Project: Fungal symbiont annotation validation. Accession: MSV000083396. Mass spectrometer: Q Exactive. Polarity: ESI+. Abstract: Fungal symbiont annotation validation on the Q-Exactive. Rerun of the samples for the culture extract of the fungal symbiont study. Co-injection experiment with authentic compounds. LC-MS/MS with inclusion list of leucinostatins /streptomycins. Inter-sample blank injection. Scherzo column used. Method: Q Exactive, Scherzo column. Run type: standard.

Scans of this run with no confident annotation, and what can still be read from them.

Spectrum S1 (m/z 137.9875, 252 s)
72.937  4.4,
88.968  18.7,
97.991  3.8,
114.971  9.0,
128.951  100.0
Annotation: Reads as inorganic or metal-containing ion. Confidence 0.80.

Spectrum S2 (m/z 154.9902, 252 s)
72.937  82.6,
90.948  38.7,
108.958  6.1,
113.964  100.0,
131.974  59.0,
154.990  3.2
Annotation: Reads as inorganic or metal-containing ion. Confidence 0.80.

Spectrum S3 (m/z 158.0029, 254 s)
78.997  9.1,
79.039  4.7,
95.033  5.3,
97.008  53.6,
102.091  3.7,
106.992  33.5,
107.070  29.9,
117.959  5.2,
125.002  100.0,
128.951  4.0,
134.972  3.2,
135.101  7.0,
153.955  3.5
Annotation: Unknown.

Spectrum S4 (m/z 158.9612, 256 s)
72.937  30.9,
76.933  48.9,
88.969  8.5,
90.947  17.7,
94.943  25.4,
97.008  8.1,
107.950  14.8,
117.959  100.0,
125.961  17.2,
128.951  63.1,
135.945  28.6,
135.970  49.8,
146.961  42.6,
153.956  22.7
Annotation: Reads as inorganic or metal-containing ion. Confidence 0.80.

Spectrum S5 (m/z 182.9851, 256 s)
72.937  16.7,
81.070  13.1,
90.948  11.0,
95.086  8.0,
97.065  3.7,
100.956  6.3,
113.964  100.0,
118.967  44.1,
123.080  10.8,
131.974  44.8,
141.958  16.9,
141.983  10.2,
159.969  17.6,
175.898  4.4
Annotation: Reads as inorganic or metal-containing ion. Confidence 0.80.

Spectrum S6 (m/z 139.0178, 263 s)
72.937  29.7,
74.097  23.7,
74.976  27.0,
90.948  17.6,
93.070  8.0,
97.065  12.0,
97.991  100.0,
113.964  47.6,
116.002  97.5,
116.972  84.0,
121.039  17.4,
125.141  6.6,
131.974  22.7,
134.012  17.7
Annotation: Reads as inorganic or metal-containing ion. Confidence 0.80.

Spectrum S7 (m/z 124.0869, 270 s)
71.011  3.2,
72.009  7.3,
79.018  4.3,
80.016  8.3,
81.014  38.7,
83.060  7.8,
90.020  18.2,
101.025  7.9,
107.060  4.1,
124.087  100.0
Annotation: Likely formula C6H9N3 ([M+H]+, ion C6H10N3+).

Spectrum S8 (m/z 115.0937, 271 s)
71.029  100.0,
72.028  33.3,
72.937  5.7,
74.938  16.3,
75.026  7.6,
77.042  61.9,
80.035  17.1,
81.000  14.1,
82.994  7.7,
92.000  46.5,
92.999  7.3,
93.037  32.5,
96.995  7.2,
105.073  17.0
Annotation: No annotation.
